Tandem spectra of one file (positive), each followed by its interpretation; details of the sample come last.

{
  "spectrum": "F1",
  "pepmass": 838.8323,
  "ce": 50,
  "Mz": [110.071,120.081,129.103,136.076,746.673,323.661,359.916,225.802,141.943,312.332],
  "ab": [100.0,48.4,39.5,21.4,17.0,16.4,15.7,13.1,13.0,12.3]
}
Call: Low-mass fragments fit 136.076 C8H10NO+, 120.081 C8H10N+, 110.071 C5H8N3+. Commonly read as 136.076 (tyrosine immonium), 120.081 (phenylalanine immonium), 110.071 (histidine immonium), though other structures fit. The spectrum may be mixed. RT 17.3 min.

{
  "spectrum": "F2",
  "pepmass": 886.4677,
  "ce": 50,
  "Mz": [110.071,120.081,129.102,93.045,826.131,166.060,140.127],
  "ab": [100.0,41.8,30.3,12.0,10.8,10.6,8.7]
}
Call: Low-mass fragments fit 129.102 C6H13N2O+, 120.081 C8H10N+, 110.071 C5H8N3+, 93.045 C5H5N2+. Commonly read as 120.081 (phenylalanine immonium), 110.071 (histidine immonium), though other structures fit. The spectrum may be mixed. RT 17.3 min.

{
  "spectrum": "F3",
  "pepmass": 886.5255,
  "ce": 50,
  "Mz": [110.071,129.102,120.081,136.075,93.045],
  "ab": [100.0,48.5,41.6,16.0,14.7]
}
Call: Low-mass fragments fit 136.075 C8H10NO+, 129.102 C6H13N2O+, 120.081 C8H10N+, 110.071 C5H8N3+, 93.045 C5H5N2+. Commonly read as 136.075 (tyrosine immonium), 120.081 (phenylalanine immonium), 110.071 (histidine immonium), though other structures fit. RT 17.2 min.

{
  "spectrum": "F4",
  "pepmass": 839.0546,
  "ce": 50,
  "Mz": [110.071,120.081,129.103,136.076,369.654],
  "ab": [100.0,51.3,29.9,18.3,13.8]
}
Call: Low-mass fragments fit 136.076 C8H10NO+, 129.103 C6H13N2O+, 120.081 C8H10N+, 110.071 C5H8N3+. Commonly read as 136.076 (tyrosine immonium), 120.081 (phenylalanine immonium), 110.071 (histidine immonium), though other structures fit. RT 17.3 min.

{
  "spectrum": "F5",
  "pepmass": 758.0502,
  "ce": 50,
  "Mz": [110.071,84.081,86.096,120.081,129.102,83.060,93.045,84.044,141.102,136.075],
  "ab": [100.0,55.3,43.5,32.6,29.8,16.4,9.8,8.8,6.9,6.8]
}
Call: Low-mass fragments fit 141.102 C7H13N2O+, 129.102 C6H13N2O+, 120.081 C8H10N+, 110.071 C5H8N3+, 93.045 C5H5N2+, 86.096 C5H12N+, 84.081 C5H10N+, 84.044 C4H6NO+, 83.060 C4H7N2+. Commonly read as 120.081 (phenylalanine immonium), 110.071 (histidine immonium), 86.096 (leucine or isoleucine immonium), though other structures fit. The spectrum may be mixed. RT 17.3 min.

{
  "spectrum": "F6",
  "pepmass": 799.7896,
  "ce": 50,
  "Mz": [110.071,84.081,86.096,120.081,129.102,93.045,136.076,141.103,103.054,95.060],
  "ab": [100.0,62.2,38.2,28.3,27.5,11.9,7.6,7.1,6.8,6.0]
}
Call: Low-mass fragments fit 136.076 C8H10NO+, 129.102 C6H13N2O+, 120.081 C8H10N+, 110.071 C5H8N3+, 103.054 C8H7+, 95.060 C5H7N2+, 93.045 C5H5N2+, 86.096 C5H12N+, 84.081 C5H10N+. Commonly read as 120.081 (phenylalanine immonium), 110.071 (histidine immonium), 86.096 (leucine or isoleucine immonium), though other structures fit. The spectrum may be mixed. RT 17.0 min.

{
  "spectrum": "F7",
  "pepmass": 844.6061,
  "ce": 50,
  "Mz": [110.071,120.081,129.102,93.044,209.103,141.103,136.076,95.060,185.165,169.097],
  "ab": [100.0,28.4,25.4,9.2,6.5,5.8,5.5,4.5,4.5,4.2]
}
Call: Low-mass fragments fit 141.103 C7H13N2O+, 136.076 C8H10NO+, 129.102 C6H13N2O+, 120.081 C8H10N+, 110.071 C5H8N3+, 93.044 C5H5N2+. Commonly read as 120.081 (phenylalanine immonium), 110.071 (histidine immonium), though other structures fit. The spectrum may be mixed. RT 17.4 min.

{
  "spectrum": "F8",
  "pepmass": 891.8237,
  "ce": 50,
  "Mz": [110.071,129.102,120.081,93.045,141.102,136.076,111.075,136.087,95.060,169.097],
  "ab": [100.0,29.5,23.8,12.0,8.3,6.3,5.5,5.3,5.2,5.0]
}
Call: Low-mass fragments fit 169.097 C8H13N2O2+, 141.102 C7H13N2O+, 136.076 C8H10NO+, 129.102 C6H13N2O+, 120.081 C8H10N+, 110.071 C5H8N3+, 95.060 C5H7N2+, 93.045 C5H5N2+. Commonly read as 120.081 (phenylalanine immonium), 110.071 (histidine immonium), though other structures fit. The spectrum may be mixed. RT 17.0 min.

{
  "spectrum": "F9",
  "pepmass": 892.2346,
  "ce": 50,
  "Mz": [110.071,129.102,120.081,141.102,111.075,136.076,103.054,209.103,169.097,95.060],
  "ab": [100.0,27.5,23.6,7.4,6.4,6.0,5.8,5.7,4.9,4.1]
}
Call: Low-mass fragments fit 141.102 C7H13N2O+, 136.076 C8H10NO+, 129.102 C6H13N2O+, 120.081 C8H10N+, 110.071 C5H8N3+, 103.054 C8H7+. Commonly read as 120.081 (phenylalanine immonium), 110.071 (histidine immonium), though other structures fit. The spectrum may be mixed. RT 17.3 min.

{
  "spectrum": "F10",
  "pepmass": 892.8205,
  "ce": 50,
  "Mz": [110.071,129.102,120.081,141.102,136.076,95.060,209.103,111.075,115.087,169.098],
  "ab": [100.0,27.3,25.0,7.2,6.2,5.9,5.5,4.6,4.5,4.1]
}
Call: Low-mass fragments fit 141.102 C7H13N2O+, 136.076 C8H10NO+, 129.102 C6H13N2O+, 120.081 C8H10N+, 110.071 C5H8N3+, 95.060 C5H7N2+. Commonly read as 120.081 (phenylalanine immonium), 110.071 (histidine immonium), though other structures fit. RT 17.2 min.

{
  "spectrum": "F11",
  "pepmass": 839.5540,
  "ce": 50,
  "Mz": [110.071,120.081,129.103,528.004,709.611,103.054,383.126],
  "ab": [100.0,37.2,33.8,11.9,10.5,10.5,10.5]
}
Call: Low-mass fragments fit 129.103 C6H13N2O+, 120.081 C8H10N+, 110.071 C5H8N3+, 103.054 C8H7+. Commonly read as 120.081 (phenylalanine immonium), 110.071 (histidine immonium), though other structures fit. The spectrum may be mixed. RT 17.3 min.

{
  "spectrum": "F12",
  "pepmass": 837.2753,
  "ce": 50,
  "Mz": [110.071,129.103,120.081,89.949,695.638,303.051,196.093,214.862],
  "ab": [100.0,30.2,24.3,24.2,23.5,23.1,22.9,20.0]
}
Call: Low-mass fragments fit 129.103 C6H13N2O+, 110.071 C5H8N3+. Commonly read as 110.071 (histidine immonium), though other structures fit. The spectrum may be mixed. RT 17.3 min.

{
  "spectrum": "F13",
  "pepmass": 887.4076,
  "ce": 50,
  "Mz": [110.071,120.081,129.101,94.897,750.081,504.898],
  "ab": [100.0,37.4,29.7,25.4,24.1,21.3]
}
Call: Low-mass fragments fit 120.081 C8H10N+, 110.071 C5H8N3+. Commonly read as 120.081 (phenylalanine immonium), 110.071 (histidine immonium), though other structures fit. The spectrum may be mixed. RT 17.3 min.

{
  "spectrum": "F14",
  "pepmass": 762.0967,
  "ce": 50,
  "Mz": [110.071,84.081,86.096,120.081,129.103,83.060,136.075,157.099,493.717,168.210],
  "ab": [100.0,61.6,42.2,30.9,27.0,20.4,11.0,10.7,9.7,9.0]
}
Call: Low-mass fragments fit 136.075 C8H10NO+, 129.103 C6H13N2O+, 120.081 C8H10N+, 110.071 C5H8N3+, 86.096 C5H12N+, 84.081 C5H10N+, 83.060 C4H7N2+. Commonly read as 120.081 (phenylalanine immonium), 110.071 (histidine immonium), 86.096 (leucine or isoleucine immonium), though other structures fit. RT 17.1 min.

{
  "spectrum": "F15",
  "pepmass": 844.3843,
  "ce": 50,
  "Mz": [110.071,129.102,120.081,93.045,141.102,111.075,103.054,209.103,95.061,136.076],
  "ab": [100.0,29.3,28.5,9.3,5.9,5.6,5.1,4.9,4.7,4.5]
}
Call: Low-mass fragments fit 141.102 C7H13N2O+, 129.102 C6H13N2O+, 120.081 C8H10N+, 110.071 C5H8N3+, 103.054 C8H7+, 93.045 C5H5N2+. Commonly read as 120.081 (phenylalanine immonium), 110.071 (histidine immonium), though other structures fit. The spectrum may be mixed. RT 17.0 min.

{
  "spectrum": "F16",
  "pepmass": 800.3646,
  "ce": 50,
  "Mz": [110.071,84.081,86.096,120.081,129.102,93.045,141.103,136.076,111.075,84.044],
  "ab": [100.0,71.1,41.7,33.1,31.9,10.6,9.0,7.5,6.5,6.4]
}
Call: Low-mass fragments fit 136.076 C8H10NO+, 129.102 C6H13N2O+, 120.081 C8H10N+, 110.071 C5H8N3+, 93.045 C5H5N2+, 86.096 C5H12N+, 84.081 C5H10N+, 84.044 C4H6NO+. Commonly read as 120.081 (phenylalanine immonium), 110.071 (histidine immonium), 86.096 (leucine or isoleucine immonium), though other structures fit. The spectrum may be mixed. RT 17.3 min.

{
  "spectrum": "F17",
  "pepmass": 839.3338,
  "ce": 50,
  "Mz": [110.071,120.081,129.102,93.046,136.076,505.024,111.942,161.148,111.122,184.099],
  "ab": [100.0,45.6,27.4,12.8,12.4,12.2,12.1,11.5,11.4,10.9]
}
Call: Low-mass fragments fit 129.102 C6H13N2O+, 120.081 C8H10N+, 110.071 C5H8N3+. Commonly read as 120.081 (phenylalanine immonium), 110.071 (histidine immonium), though other structures fit. RT 17.2 min.

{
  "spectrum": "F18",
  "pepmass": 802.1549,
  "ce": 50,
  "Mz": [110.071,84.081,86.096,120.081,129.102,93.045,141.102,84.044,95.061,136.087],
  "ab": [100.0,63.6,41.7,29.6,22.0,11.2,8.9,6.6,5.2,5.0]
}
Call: Low-mass fragments fit 141.102 C7H13N2O+, 129.102 C6H13N2O+, 120.081 C8H10N+, 110.071 C5H8N3+, 95.061 C5H7N2+, 93.045 C5H5N2+, 86.096 C5H12N+, 84.081 C5H10N+, 84.044 C4H6NO+. Commonly read as 120.081 (phenylalanine immonium), 110.071 (histidine immonium), 86.096 (leucine or isoleucine immonium), though other structures fit. RT 17.0 min.

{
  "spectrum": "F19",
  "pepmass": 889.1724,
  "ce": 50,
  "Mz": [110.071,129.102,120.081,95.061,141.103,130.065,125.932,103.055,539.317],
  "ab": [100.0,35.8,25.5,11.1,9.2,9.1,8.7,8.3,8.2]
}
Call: Low-mass fragments fit 129.102 C6H13N2O+, 120.081 C8H10N+, 110.071 C5H8N3+, 103.055 C8H7+. Commonly read as 120.081 (phenylalanine immonium), 110.071 (histidine immonium), though other structures fit. The spectrum may be mixed. RT 17.3 min.

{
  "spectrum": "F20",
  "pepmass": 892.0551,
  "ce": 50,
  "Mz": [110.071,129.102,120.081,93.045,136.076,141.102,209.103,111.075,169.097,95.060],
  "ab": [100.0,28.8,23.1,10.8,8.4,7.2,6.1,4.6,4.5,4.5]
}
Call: Low-mass fragments fit 141.102 C7H13N2O+, 136.076 C8H10NO+, 129.102 C6H13N2O+, 120.081 C8H10N+, 110.071 C5H8N3+, 93.045 C5H5N2+. Commonly read as 120.081 (phenylalanine immonium), 110.071 (histidine immonium), though other structures fit. The spectrum may be mixed. RT 17.3 min.

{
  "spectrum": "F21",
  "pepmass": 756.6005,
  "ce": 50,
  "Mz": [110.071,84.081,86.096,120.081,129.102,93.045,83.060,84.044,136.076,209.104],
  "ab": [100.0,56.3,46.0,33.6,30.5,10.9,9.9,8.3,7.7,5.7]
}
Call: Low-mass fragments fit 129.102 C6H13N2O+, 120.081 C8H10N+, 110.071 C5H8N3+, 93.045 C5H5N2+, 86.096 C5H12N+, 84.081 C5H10N+, 84.044 C4H6NO+, 83.060 C4H7N2+. Commonly read as 120.081 (phenylalanine immonium), 110.071 (histidine immonium), 86.096 (leucine or isoleucine immonium), though other structures fit. The spectrum may be mixed. RT 17.3 min.

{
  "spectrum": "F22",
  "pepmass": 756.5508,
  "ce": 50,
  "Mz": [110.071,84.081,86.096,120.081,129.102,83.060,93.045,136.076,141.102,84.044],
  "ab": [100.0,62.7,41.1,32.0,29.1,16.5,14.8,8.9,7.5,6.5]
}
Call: Low-mass fragments fit 141.102 C7H13N2O+, 136.076 C8H10NO+, 129.102 C6H13N2O+, 120.081 C8H10N+, 110.071 C5H8N3+, 93.045 C5H5N2+, 86.096 C5H12N+, 84.081 C5H10N+, 84.044 C4H6NO+, 83.060 C4H7N2+. Commonly read as 120.081 (phenylalanine immonium), 110.071 (histidine immonium), 86.096 (leucine or isoleucine immonium), though other structures fit. The spectrum may be mixed. RT 17.3 min.

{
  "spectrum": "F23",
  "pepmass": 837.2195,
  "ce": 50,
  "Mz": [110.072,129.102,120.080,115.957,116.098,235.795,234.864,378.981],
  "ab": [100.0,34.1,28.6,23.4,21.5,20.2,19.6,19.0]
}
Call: Low-mass fragments fit 129.102 C6H13N2O+, 120.080 C8H10N+, 110.072 C5H8N3+. Commonly read as 120.080 (phenylalanine immonium), 110.072 (histidine immonium), though other structures fit. RT 17.0 min.

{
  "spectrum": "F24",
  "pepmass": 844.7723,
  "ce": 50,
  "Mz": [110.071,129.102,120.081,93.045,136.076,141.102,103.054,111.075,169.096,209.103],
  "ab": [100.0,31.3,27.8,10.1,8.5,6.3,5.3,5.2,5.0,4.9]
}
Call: Low-mass fragments fit 141.102 C7H13N2O+, 136.076 C8H10NO+, 129.102 C6H13N2O+, 120.081 C8H10N+, 110.071 C5H8N3+, 103.054 C8H7+, 93.045 C5H5N2+. Commonly read as 120.081 (phenylalanine immonium), 110.071 (histidine immonium), though other structures fit. The spectrum may be mixed. RT 17.3 min.

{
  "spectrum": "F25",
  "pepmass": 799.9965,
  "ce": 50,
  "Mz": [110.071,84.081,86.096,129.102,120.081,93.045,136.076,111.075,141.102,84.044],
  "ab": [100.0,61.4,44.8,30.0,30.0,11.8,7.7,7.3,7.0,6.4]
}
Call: Low-mass fragments fit 141.102 C7H13N2O+, 136.076 C8H10NO+, 129.102 C6H13N2O+, 120.081 C8H10N+, 110.071 C5H8N3+, 93.045 C5H5N2+, 86.096 C5H12N+, 84.081 C5H10N+, 84.044 C4H6NO+. Commonly read as 120.081 (phenylalanine immonium), 110.071 (histidine immonium), 86.096 (leucine or isoleucine immonium), though other structures fit. The spectrum may be mixed. RT 17.3 min.

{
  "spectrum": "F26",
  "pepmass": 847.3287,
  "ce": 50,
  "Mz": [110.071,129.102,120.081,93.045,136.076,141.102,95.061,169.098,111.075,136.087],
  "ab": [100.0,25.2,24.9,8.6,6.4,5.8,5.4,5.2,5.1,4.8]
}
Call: Low-mass fragments fit 141.102 C7H13N2O+, 136.076 C8H10NO+, 129.102 C6H13N2O+, 120.081 C8H10N+, 110.071 C5H8N3+, 95.061 C5H7N2+, 93.045 C5H5N2+. Commonly read as 120.081 (phenylalanine immonium), 110.071 (histidine immonium), though other structures fit. The spectrum may be mixed. RT 17.2 min.

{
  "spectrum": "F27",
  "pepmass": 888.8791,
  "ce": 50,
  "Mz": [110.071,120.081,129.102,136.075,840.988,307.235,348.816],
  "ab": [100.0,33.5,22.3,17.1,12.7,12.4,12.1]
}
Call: Low-mass fragments fit 136.075 C8H10NO+, 129.102 C6H13N2O+, 120.081 C8H10N+, 110.071 C5H8N3+. Commonly read as 136.075 (tyrosine immonium), 120.081 (phenylalanine immonium), 110.071 (histidine immonium), though other structures fit. The spectrum may be mixed. RT 17.3 min.

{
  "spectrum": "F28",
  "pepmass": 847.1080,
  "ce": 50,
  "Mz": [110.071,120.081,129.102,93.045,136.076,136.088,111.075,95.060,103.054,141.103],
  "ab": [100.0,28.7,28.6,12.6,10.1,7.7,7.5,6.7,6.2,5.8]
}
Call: Low-mass fragments fit 136.076 C8H10NO+, 129.102 C6H13N2O+, 120.081 C8H10N+, 110.071 C5H8N3+, 103.054 C8H7+, 95.060 C5H7N2+, 93.045 C5H5N2+. Commonly read as 120.081 (phenylalanine immonium), 110.071 (histidine immonium), though other structures fit. The spectrum may be mixed. RT 17.0 min.

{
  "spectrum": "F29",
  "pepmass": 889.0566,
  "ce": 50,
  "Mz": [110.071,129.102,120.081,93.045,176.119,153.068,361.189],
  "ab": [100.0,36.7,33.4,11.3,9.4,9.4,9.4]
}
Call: Low-mass fragments fit 129.102 C6H13N2O+, 120.081 C8H10N+, 110.071 C5H8N3+. Commonly read as 120.081 (phenylalanine immonium), 110.071 (histidine immonium), though other structures fit. The spectrum may be mixed. RT 17.2 min.

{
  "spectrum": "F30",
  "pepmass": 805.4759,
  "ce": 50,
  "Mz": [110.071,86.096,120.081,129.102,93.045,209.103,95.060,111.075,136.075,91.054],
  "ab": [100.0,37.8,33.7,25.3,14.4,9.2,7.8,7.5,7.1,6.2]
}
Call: Low-mass fragments fit 136.075 C8H10NO+, 129.102 C6H13N2O+, 120.081 C8H10N+, 110.071 C5H8N3+, 95.060 C5H7N2+, 93.045 C5H5N2+, 91.054 C7H7+, 86.096 C5H12N+. Commonly read as 120.081 (phenylalanine immonium), 110.071 (histidine immonium), 86.096 (leucine or isoleucine immonium), though other structures fit. RT 17.3 min.

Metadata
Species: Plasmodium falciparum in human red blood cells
Acquired on: Thermo Orbitrap Exploris 240
Material: red blood cells
Health: infected
Time: 12 h
Strain: PfD7-GFP
Dose: 41 µM
Sample: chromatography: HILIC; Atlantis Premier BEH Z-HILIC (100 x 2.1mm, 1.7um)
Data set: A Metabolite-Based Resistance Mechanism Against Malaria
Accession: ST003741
